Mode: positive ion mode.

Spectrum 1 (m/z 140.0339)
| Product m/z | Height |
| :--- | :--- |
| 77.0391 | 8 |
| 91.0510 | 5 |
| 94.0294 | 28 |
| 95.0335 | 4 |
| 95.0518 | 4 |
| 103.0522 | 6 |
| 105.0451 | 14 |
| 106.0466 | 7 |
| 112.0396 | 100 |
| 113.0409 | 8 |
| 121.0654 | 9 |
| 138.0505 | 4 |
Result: Ion C6H6NO3+, likely [M+H]+ of C6H5NO3; structure open. Class: Pyridines and derivatives. This scan alone may not settle the call. (p = 0.93). Observed at 0.4 min.
Fragment ions: m/z 94.0294 C5H4NO+ (CH2O2 lost); m/z 112.0396 C5H6NO2+ (CO lost)

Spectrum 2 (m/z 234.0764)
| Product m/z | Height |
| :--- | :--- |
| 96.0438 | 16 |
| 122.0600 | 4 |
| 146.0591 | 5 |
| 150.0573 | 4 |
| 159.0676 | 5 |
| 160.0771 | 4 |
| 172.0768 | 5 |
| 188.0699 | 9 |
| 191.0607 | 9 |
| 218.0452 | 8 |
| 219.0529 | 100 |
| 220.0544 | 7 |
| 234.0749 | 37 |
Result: Best ion formula, uncertain: C12H12NO4+. (p = 0.67). Observed at 0.6 min.
Chance of each structure for C12H11NO4 [M+H]+: Casimiroin, COc1cc(=O)n(C)c2c3c(ccc12)OCO3: 0.23; something else: 0.77
Fragment ions: m/z 96.0438 C5H6NO+; m/z 146.0591 C9H8NO+ (C3H4O3 lost); m/z 188.0699 C11H10NO2+ (CH2O2 lost); m/z 218.0452 C11H8NO4+ (CH4 lost); m/z 219.0529 C11H9NO4+•; m/z 234.0749 precursor

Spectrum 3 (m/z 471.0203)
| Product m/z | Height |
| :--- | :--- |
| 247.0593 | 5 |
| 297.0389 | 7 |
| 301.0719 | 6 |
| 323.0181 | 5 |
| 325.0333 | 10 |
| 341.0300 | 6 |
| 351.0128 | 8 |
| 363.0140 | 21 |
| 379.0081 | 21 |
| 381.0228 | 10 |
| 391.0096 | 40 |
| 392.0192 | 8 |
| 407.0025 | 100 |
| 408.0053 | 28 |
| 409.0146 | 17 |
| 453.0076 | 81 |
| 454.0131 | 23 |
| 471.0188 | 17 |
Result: Ion C21H11O13+, likely [M+H]+ of C21H10O13; structure open. Class: Tannins. (p = 0.85). Observed at 1.0 min.
Chance of each structure for C21H10O13 [M+H]+: Flavogallonic acid, O=C(O)c1cc(O)c(O)c(O)c1-c1c(O)c(O)c2oc(=O)c3cc(O)c(O)c4oc(=O)c1c2c43: 0.48; O=C(O)c1c(O)c(O)c(O)c(O)c1-c1cc2c(=O)oc3c(O)c(O)cc4c(=O)oc(c1O)c2c34 (in silico): 0.03; something else: 0.49
Fragment ions: m/z 325.0333 C17H9O7+; m/z 341.0300 C17H9O8+; m/z 471.0188 precursor

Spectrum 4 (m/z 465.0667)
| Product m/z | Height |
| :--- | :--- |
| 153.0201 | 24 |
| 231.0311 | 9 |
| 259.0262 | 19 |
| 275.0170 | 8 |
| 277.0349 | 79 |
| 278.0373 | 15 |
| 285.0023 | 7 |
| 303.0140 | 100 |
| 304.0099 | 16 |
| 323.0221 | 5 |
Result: Best ion formula, uncertain: C20H17O13+. This scan alone may not settle the call. (p = 0.69). Observed at 1.0 min.
Fragment ions: m/z 277.0349 C13H9O7+

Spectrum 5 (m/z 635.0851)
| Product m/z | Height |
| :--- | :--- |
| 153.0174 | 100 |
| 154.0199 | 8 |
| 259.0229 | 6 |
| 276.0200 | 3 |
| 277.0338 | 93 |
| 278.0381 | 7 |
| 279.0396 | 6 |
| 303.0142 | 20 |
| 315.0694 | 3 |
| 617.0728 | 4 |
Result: Ion C27H23O18+, likely [M+H]+ of C27H22O18; structure open. Class: Tannins. (p = 0.98). Observed at 1.3 min.
Chance of each structure for C27H22O18 [M+H]+: Corilagin, O=C(OC1OC2COC(=O)c3cc(O)c(O)c(O)c3-c3c(cc(O)c(O)c3O)C(=O)OC(C2O)C1O)c1cc(O)c(O)c(O)c1: 0.30; Strictinin, O=C(OC1OC2COC(=O)c3cc(O)c(O)c(O)c3-c3c(cc(O)c(O)c3O)C(=O)OC2C(O)C1O)c1cc(O)c(O)c(O)c1: 0.09; O=C(OC(C(=O)CO)C1OC(=O)c2cc(O)c(O)c(O)c2-c2c(cc(O)c(O)c2O)C(=O)OCC1O)c1cc(O)c(O)c(O)c1: 0.03; something else: 0.58
Fragment ions: m/z 153.0174 C7H5O4+; m/z 259.0229 C13H7O6+; m/z 277.0338 C13H9O7+

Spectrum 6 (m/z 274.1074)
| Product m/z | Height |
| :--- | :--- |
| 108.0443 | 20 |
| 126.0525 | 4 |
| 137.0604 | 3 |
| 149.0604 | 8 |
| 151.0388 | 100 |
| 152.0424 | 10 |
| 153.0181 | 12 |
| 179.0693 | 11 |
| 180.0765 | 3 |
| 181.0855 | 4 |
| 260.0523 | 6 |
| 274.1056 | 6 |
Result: Best ion formula, uncertain: C15H16NO4+. (p = 0.70). Observed at 1.6 min.
Fragment ions: m/z 108.0443 C6H6NO+; m/z 149.0604 C9H9O2+; m/z 151.0388 C8H7O3+; m/z 153.0181 C7H5O4+; m/z 179.0693 C10H11O3+ (C5H5NO lost); m/z 274.1056 precursor

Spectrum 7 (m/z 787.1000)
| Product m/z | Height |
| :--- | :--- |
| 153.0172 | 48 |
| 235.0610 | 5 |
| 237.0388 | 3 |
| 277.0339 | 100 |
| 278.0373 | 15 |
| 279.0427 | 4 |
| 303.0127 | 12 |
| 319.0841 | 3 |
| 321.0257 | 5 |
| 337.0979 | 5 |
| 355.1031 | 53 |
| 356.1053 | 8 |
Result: Ion C34H27O22+, likely [M+H]+ of C34H26O22; structure open. Class: Tannins. (p = 0.93). Observed at 1.8 min.
Chance of each structure for C34H26O22 [M+H]+: Tellimagrandin I, O=C(OC1C(O)OC2COC(=O)c3cc(O)c(O)c(O)c3-c3c(cc(O)c(O)c3O)C(=O)OC2C1OC(=O)c1cc(O)c(O)c(O)c1)c1cc(O)c(O)c(O)c1: 0.11; O=C(OCC1OC(OC(=O)c2cc(O)c(O)c(O)c2)C(O)C2OC(=O)c3cc(O)c(O)c(O)c3-c3c(cc(O)c(O)c3O)C(=O)OC12)c1cc(O)c(O)c(O)c1: 0.04; something else: 0.85
Fragment ions: m/z 153.0172 C7H5O4+; m/z 277.0339 C13H9O7+

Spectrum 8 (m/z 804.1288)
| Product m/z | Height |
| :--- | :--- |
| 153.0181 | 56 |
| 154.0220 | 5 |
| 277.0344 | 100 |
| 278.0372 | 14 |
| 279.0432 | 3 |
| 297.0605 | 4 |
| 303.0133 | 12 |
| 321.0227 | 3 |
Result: [M+NH4]+ of C34H26O22; a weak lead is O=C(OC1OC2COC(=O)c3cc(O)c(O)c(O)c3-c3c(cc(O)c(O)c3O)C(=O)OC(C2O)C1OC(=O)c1cc(O)c(O)c(O)c1)c1cc(O)c(O)c(O)c1 or something close to it. Class: Tannins. (p = 0.52). Observed at 2.1 min.
Fragment ions: m/z 153.0181 C7H5O4+; m/z 277.0344 C13H9O7+

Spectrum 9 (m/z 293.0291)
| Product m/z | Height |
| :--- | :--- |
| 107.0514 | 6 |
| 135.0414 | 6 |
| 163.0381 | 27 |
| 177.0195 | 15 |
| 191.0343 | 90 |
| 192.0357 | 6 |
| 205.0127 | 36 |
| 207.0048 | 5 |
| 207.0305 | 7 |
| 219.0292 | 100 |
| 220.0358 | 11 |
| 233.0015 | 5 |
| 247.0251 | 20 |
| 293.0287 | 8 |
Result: Ion C13H9O8+, likely [M+H]+ of C13H8O8; structure open. (p = 0.86). Observed at 2.3 min.
Chance of each structure for C13H8O8 [M+H]+: Brevifolincarboxylic acid, O=C1CC(C(=O)O)c2c1oc(=O)c1cc(O)c(O)c(O)c21: 0.15; O=C(O)C1Cc2c(oc(=O)c3cc(O)c(O)c(O)c23)C1=O: 0.12; O=C(O)Cc1c2c3c(cc(O)c(O)c3oc1=O)C(=O)OC2: 0.09; something else: 0.64
Fragment ions: m/z 163.0381 C9H7O3+; m/z 191.0343 C10H7O4+; m/z 219.0292 C11H7O5+ (C2H2O3 lost); m/z 220.0358 C11H8O5+•; m/z 293.0287 precursor

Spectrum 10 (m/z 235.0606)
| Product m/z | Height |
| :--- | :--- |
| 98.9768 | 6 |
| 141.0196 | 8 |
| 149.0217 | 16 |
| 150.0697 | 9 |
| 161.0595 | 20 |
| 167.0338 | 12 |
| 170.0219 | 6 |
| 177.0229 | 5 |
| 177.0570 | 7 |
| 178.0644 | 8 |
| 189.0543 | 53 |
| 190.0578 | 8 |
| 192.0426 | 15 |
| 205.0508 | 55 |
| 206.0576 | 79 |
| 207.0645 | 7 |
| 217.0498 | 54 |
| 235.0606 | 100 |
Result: Losses from the precursor: H2O to 217.0498, CH2O to 205.0508, CH2O2 to 189.0543, C2H2O3 to 161.0595. Observed at 2.5 min.

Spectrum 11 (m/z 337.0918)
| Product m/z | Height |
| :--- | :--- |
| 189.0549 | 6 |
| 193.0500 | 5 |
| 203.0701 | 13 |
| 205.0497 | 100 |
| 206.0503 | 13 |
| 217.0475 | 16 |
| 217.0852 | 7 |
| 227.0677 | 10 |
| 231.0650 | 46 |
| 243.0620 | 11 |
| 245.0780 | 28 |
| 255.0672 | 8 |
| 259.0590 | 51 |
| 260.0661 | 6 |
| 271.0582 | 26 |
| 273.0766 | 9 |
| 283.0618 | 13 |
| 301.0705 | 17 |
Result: Composition C16H17O8+; not identified further. (p = 1.00). Observed at 2.5 min.
Chance of each structure for C16H18O9 [M+H-H2O]+: Biflorin, Cc1cc(=O)c2c(O)c(C3OC(CO)C(O)C(O)C3O)c(O)cc2o1: 0.30; something else: 0.70
Fragment ions: m/z 189.0549 C11H9O3+; m/z 193.0500 C10H9O4+; m/z 203.0701 C12H11O3+; m/z 205.0497 C11H9O4+; m/z 217.0852 C13H13O3+; m/z 231.0650 C13H11O4+; m/z 259.0590 C14H11O5+ (C2H6O3 lost); m/z 273.0766 C15H13O5+ (CH2O2 + H2O lost); m/z 301.0705 C16H13O6+ (2 H2O lost)

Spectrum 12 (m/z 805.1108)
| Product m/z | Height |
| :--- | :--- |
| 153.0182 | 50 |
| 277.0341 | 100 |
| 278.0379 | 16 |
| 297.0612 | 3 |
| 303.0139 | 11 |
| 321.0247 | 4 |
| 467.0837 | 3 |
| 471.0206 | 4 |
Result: Ion C34H29O23+, likely [M+H]+ of C34H28O23; structure open. Class: Tannins. (p = 0.78). Observed at 3.1 min.
Fragment ions: m/z 153.0182 C7H5O4+; m/z 277.0341 C13H9O7+

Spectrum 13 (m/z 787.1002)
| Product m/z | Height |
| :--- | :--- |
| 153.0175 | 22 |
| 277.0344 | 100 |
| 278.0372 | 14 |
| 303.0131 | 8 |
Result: Ion C34H27O22+, likely [M+H]+ of C34H26O22; structure open. Class: Tannins. (p = 0.97). Observed at 3.2 min.
Chance of each structure for C34H26O22 [M+H]+: Tellimagrandin I, O=C(OC1C(O)OC2COC(=O)c3cc(O)c(O)c(O)c3-c3c(cc(O)c(O)c3O)C(=O)OC2C1OC(=O)c1cc(O)c(O)c(O)c1)c1cc(O)c(O)c(O)c1: 0.11; O=C(OCC1OC(OC(=O)c2cc(O)c(O)c(O)c2)C(O)C2OC(=O)c3cc(O)c(O)c(O)c3-c3c(cc(O)c(O)c3O)C(=O)OC12)c1cc(O)c(O)c(O)c1: 0.04; something else: 0.85
Fragment ions: m/z 153.0175 C7H5O4+; m/z 277.0344 C13H9O7+

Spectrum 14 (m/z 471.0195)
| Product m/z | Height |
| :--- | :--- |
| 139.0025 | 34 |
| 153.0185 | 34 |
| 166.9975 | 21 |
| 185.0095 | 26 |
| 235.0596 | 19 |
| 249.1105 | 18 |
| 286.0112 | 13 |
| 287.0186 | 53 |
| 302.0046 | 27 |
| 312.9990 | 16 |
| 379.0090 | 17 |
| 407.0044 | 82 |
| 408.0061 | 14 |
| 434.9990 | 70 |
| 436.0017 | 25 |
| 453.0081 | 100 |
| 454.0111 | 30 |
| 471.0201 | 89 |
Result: Ion C21H11O13+, likely [M+H]+ of C21H10O13; structure open. (p = 0.96). Observed at 3.3 min.
Chance of each structure for C21H10O13 [M+H]+: Valoneic acid dilactone, O=C(O)c1cc(O)c(O)c(O)c1Oc1cc2c(=O)oc3c(O)c(O)cc4c(=O)oc(c1O)c2c34: 0.18; something else: 0.82

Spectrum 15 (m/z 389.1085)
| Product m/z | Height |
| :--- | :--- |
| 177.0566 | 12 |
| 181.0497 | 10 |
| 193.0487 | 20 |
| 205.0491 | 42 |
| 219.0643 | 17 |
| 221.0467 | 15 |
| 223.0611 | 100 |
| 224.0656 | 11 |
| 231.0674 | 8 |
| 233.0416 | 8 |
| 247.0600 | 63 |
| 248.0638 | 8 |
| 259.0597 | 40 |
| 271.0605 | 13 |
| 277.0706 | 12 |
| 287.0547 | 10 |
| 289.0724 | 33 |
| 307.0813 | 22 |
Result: Formula candidates: C13H23N2NaO8P+, score 0.08. Observed at 3.3 min.

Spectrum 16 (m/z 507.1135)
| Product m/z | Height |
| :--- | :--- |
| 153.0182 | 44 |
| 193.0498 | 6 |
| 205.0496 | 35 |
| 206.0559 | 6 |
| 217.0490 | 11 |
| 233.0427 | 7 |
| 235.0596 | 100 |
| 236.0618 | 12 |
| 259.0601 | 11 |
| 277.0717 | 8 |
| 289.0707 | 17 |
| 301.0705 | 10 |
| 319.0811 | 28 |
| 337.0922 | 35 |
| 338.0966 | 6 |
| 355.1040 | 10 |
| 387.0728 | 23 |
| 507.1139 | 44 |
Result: [M+H]+ of C23H22O13; a weak lead is Cc1cc(=O)c2c(O)cc(O)c(C3OC(CO)C(O)C(O)C3OC(=O)c3cc(O)c(O)c(O)c3)c2o1 or something close to it. Class: Organooxygen compounds. (p = 0.51). Observed at 3.3 min.
Chance of each structure for C23H22O13 [M+H]+: Cc1cc(=O)c2c(O)cc(O)c(C3OC(CO)C(O)C(O)C3OC(=O)c3cc(O)c(O)c(O)c3)c2o1: 0.15; Cc1cc(=O)c2c(O)cc(O)c(C3OC(COC(=O)c4cc(O)c(O)c(O)c4)C(O)C(O)C3O)c2o1: 0.07; Cc1cc(=O)c2c(O)c(C3OC(CO)C(O)C(O)C3OC(=O)c3cc(O)c(O)c(O)c3)c(O)cc2o1: 0.05; something else: 0.73
Fragment ions: m/z 153.0182 C7H5O4+; m/z 193.0498 C10H9O4+; m/z 205.0496 C11H9O4+; m/z 217.0490 C12H9O4+; m/z 235.0596 C12H11O5+; m/z 259.0601 C14H11O5+; m/z 289.0707 C15H13O6+; m/z 301.0705 C16H13O6+; m/z 319.0811 C16H15O7+; m/z 337.0922 C16H17O8+; m/z 507.1139 precursor

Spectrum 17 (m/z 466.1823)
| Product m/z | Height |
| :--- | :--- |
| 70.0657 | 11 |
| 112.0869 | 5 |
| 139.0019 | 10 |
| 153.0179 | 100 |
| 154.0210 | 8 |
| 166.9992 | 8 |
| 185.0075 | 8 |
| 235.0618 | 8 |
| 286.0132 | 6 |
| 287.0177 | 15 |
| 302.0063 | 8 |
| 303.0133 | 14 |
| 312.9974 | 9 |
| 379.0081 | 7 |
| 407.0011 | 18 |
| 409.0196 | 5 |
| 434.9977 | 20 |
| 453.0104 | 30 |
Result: Small ions: 112.0869 C5H10N3+, 70.0657 C4H8N+. Observed at 3.4 min.

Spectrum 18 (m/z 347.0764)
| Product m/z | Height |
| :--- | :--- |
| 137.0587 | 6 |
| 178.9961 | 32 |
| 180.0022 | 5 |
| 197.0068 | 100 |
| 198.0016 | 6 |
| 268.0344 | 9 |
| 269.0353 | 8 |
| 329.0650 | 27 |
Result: Losses from the precursor: H2O to 329.0650. Observed at 3.4 min.

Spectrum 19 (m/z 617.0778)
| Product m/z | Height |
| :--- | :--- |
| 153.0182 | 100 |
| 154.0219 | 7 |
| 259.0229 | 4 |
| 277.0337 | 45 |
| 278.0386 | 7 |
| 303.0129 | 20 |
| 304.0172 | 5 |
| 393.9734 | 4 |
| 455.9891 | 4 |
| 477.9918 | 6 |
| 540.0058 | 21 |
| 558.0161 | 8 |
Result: Likely Corilagin, O=C(OC1OC2COC(=O)c3cc(O)c(O)c(O)c3-c3c(cc(O)c(O)c3O)C(=O)OC(C2O)C1O)c1cc(O)c(O)c(O)c1 or a close isomer (C27H22O18, [M+H-H2O]+). Class: Tannins. (p = 0.72). Observed at 3.4 min.
Chance of each structure for C27H22O18 [M+H-H2O]+: Corilagin, O=C(OC1OC2COC(=O)c3cc(O)c(O)c(O)c3-c3c(cc(O)c(O)c3O)C(=O)OC(C2O)C1O)c1cc(O)c(O)c(O)c1: 0.19; something else: 0.81
Fragment ions: m/z 153.0182 C7H5O4+; m/z 277.0337 C13H9O7+

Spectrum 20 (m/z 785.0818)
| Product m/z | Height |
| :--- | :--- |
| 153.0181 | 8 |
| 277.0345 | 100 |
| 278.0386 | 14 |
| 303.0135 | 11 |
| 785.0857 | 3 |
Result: Ion C34H25O22+, likely [M+H]+ of C34H24O22; structure open. Class: Tannins. (p = 0.97). Observed at 3.5 min.
Chance of each structure for C34H24O22 [M+H]+: Pedunculagin, O=C1OCC2OC(O)C3OC(=O)c4cc(O)c(O)c(O)c4-c4c(cc(O)c(O)c4O)C(=O)OC3C2OC(=O)c2cc(O)c(O)c(O)c2-c2c1cc(O)c(O)c2O: 0.30; something else: 0.70
Fragment ions: m/z 153.0181 C7H5O4+; m/z 277.0345 C13H9O7+; m/z 785.0857 precursor

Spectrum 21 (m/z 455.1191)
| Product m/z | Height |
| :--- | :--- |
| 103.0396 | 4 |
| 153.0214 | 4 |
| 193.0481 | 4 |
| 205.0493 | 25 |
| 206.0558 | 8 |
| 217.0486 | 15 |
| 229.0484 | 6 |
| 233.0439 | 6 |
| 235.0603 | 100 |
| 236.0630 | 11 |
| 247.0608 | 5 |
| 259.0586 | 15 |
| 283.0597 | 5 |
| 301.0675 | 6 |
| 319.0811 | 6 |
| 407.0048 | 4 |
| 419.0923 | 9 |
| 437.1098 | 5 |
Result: Ion C20H23O12+, likely [M+H]+ of C20H22O12; structure open. (p = 0.84). Observed at 3.6 min.
Fragment ions: m/z 205.0493 C11H9O4+; m/z 217.0486 C12H9O4+; m/z 233.0439 C12H9O5+; m/z 235.0603 C12H11O5+; m/z 247.0608 C13H11O5+; m/z 319.0811 C16H15O7+

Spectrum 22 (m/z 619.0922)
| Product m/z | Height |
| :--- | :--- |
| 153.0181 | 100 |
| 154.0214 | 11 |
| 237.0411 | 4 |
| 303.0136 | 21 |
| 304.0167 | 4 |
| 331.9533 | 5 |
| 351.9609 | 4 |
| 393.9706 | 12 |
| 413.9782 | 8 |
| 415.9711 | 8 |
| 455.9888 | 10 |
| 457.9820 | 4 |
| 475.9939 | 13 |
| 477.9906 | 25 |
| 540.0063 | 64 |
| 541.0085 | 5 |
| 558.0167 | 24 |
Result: Likely inorganic or metal-containing ion. This scan alone may not settle the call. (p = 0.78). Observed at 3.7 min.

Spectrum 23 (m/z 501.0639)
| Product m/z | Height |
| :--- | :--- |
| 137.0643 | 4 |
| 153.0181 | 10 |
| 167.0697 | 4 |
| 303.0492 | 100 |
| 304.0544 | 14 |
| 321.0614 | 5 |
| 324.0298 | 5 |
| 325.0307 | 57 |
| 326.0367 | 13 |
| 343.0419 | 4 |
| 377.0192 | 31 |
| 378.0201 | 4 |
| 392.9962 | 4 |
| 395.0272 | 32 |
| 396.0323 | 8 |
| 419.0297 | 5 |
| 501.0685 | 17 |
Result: [M+Na]+ of C21H18O13; a weak lead is Quercetin-3-O-glucuronide, O=C(O)C1OC(Oc2c(-c3ccc(O)c(O)c3)oc3cc(O)cc(O)c3c2=O)C(O)C(O)C1O or something close to it. Class: Flavonoids. (p = 0.62). Observed at 3.8 min.
Chance of each structure for C21H18O13 [M+Na]+: Quercetin-3-O-glucuronide, O=C(O)C1OC(Oc2c(-c3ccc(O)c(O)c3)oc3cc(O)cc(O)c3c2=O)C(O)C(O)C1O: 0.29; Hypolaetin 8-glucuronide, O=C(O)C1OC(Oc2c(O)cc(O)c3c(=O)cc(-c4ccc(O)c(O)c4)oc23)C(O)C(O)C1O: 0.07; O=C(O)C1OC(Oc2cc3oc(-c4ccc(O)c(O)c4)cc(=O)c3c(O)c2O)C(O)C(O)C1O: 0.05; something else: 0.59
Fragment ions: m/z 153.0181 C7H5O4+; m/z 167.0697 C9H11O3+; m/z 303.0492 C15H11O7+; m/z 321.0614 C15H13O8+; m/z 325.0307 C15H10NaO7+; m/z 343.0419 C15H12NaO8+; m/z 501.0685 precursor

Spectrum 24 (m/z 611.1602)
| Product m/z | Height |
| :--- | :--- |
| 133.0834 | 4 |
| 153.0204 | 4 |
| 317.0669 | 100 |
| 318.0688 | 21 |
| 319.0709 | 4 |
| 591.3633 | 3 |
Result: Composition C27H31O16+; not identified further. Observed at 3.9 min.

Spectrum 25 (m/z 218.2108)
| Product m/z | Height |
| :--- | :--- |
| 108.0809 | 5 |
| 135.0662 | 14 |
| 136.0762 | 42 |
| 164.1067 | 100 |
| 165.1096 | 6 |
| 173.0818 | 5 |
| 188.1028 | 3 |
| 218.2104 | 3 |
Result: Not annotated. Observed at 4.2 min.

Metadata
Source given for the study: food metagenome
Mass spectrometer: maXis
Preparation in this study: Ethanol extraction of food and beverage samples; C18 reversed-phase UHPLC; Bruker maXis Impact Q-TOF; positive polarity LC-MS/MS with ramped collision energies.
Extract: ethanol
Material: food and beverage
Method: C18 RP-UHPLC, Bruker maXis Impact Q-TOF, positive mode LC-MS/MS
Study: Global Foodomics dataset 3500
Tags: food
Repository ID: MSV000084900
